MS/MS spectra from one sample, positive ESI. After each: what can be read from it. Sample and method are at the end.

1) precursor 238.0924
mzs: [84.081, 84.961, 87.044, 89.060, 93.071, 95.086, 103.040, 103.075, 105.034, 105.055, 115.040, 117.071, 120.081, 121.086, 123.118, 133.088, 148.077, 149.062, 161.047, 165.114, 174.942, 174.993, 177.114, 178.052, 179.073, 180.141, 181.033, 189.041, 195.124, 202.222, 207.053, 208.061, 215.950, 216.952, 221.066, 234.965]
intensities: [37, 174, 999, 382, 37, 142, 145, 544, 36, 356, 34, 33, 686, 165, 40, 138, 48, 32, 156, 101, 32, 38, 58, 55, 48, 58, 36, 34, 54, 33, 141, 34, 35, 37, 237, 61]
C8H16NO7+; most likely C8H12O7 as [M+NH4]+. No structure assigned. RT = 1.4 min.
Peak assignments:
- 87.044: C4H7O2+
- 89.060: C4H9O2+
- 95.086: C7H11+
- 103.040: C4H7O3+
- 103.075: C5H11O2+
- 105.055: C4H9O3+
- 221.066: C8H13O7+ (NH3 lost)

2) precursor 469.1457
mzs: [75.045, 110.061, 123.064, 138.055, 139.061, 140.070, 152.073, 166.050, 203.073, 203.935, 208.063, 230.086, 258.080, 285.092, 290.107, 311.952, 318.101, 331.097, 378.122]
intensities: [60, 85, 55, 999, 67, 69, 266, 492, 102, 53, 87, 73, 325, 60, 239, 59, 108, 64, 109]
By mass alone: 138.055 C7H8NO2+, 75.045 C3H7O2+. RT = 1.4 min

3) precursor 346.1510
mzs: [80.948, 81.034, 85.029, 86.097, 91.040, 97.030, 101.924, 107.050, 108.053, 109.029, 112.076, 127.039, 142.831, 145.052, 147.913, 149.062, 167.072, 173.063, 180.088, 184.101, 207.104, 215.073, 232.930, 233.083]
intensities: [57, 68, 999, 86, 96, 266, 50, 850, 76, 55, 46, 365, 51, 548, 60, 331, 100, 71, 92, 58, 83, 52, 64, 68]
Tentative composition C15H24NO8+. This scan alone may not settle the call. RT = 1.4 min.
Peak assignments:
- 81.034: C5H5O+
- 85.029: C4H5O2+
- 91.040: C3H7O3+
- 109.029: C6H5O2+
- 127.039: C6H7O3+

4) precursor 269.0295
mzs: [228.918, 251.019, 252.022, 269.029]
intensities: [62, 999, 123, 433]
Formula candidates: C12H13O3S2+ 0.10. Losses from the precursor: H2O to 251.019. RT = 1.4 min

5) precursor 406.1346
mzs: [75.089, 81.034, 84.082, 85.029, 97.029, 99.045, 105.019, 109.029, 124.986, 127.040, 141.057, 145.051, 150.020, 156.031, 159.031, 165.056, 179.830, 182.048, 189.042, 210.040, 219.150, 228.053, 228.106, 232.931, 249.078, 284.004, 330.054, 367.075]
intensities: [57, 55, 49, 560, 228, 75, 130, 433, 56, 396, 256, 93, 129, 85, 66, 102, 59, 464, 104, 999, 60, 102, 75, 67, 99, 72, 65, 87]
Ion formula C16H24NO11+; adduct and structure open. Class: Organooxygen compounds. This scan alone may not settle the call. RT = 1.4 min.
Peak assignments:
- 81.034: C5H5O+
- 85.029: C4H5O2+
- 97.029: C5H5O2+
- 99.045: C5H7O2+
- 105.019: C3H5O4+
- 109.029: C6H5O2+
- 189.042: C10H7NO3+•
- 210.040: C9H8NO5+

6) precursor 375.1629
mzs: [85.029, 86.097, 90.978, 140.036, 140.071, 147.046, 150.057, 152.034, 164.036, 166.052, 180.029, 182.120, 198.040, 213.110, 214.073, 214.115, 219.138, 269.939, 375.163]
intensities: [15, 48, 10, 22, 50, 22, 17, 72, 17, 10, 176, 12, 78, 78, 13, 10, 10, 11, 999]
Losses from the precursor: C6H10O5 to 213.110. By mass alone: 140.071 C7H10NO2+, 86.097 C5H12N+, 85.029 C4H5O2+. RT = 1.4 min

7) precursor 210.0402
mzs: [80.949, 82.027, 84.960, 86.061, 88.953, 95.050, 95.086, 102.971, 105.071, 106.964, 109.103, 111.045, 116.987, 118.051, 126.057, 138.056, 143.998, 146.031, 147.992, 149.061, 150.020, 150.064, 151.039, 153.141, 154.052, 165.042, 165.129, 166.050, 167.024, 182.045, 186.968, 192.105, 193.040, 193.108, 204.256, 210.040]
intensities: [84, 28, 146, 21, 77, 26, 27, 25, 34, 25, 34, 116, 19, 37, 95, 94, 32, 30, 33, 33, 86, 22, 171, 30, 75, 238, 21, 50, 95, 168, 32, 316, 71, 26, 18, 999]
Ion formula C9H8NO5+; adduct and structure open. This scan alone may not settle the call. RT = 1.5 min

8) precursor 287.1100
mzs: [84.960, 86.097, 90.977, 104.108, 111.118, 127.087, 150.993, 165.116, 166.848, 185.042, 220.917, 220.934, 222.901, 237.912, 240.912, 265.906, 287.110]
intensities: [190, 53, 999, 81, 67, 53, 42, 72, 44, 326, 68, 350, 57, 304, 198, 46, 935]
Tentative composition C11H20NaO7+. This scan alone may not settle the call. Much of the strong signal is not assigned to this ion. RT = 1.5 min

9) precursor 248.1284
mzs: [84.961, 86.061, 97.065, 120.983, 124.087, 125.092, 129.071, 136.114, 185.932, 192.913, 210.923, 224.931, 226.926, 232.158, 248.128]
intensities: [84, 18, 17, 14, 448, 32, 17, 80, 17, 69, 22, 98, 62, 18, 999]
Tentative composition C14H18NO3+. This ion alone may not settle the call. RT = 1.5 min

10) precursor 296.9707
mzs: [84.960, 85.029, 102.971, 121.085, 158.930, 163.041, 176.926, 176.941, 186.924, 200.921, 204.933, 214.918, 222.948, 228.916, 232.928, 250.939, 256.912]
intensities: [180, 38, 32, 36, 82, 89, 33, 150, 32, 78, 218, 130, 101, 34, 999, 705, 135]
Reads as inorganic or metal-containing ion. RT = 1.5 min

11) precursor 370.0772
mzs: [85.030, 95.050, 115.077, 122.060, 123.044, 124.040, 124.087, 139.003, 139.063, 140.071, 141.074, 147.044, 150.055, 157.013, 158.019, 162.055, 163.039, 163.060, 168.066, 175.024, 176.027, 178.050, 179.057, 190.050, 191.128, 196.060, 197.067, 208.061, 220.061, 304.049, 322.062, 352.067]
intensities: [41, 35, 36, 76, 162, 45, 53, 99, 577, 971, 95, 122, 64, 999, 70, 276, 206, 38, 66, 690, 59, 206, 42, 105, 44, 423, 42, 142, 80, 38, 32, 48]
Tentative composition C15H16NO10+. This scan alone may not settle the call. RT = 1.5 min.
Peak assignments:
- 122.060: C7H8NO+
- 123.044: C7H7O2+
- 139.063: C7H9NO2+•
- 140.071: C7H10NO2+
- 147.044: C9H7O2+
- 150.055: C8H8NO2+
- 157.013: C6H5O5+
- 162.055: C9H8NO2+
- 163.039: C9H7O3+
- 168.066: C8H10NO3+
- 175.024: C6H7O6+
- 178.050: C9H8NO3+
- 190.050: C10H8NO3+
- 196.060: C9H10NO4+
- 208.061: C10H10NO4+
- 220.061: C11H10NO4+
- 352.067: C15H14NO9+ (H2O lost)

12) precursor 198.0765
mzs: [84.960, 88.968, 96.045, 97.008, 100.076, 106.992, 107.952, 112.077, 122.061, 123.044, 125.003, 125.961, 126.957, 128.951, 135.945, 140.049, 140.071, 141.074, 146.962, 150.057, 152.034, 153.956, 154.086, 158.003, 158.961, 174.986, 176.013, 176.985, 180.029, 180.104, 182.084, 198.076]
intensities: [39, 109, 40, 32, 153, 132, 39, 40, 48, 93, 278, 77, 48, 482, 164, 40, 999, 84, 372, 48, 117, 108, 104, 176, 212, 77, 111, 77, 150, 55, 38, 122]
Tentative composition C9H12NO4+. This scan alone may not settle the call. Much of the strong signal is not assigned to this ion. RT = 1.5 min

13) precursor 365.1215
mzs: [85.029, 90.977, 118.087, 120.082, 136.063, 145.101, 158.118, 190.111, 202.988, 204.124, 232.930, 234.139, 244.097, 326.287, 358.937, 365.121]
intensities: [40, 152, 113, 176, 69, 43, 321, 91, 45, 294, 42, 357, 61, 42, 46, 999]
By mass alone: 158.118 C8H16NO2+, 145.101 C11H13+, 118.087 C5H12NO2+. RT = 1.5 min

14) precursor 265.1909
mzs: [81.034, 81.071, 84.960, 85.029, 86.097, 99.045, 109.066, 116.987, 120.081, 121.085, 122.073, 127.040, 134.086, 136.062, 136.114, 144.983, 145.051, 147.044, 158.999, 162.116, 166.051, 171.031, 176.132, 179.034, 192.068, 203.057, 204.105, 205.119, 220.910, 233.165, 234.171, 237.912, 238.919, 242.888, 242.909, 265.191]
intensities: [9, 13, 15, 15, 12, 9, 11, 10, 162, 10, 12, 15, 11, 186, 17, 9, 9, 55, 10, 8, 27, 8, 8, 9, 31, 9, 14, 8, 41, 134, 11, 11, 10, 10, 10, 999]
Tentative composition C15H25N2O2+. RT = 1.5 min

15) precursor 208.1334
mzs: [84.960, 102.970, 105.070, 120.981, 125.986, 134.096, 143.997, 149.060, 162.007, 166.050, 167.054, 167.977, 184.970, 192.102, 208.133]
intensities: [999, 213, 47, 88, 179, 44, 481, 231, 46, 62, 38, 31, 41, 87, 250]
Tentative composition C12H18NO2+. Much of the strong signal is not assigned to this ion. RT = 1.6 min

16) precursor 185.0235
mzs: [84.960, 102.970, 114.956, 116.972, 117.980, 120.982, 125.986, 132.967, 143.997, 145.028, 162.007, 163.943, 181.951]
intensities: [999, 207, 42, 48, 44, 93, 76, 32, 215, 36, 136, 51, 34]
Probably not a sample metabolite as such: calcium adduct ion, CaC5H9N2O3+. RT = 1.6 min

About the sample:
Organism or sample type: Zea mays
Acquired on: Q-Exactive
Preparation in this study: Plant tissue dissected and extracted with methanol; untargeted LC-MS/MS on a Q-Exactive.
Treatment: untreated control
Material: corn plant tissue
Extract: methanol
Project: Corn-Bacillus Interaction V
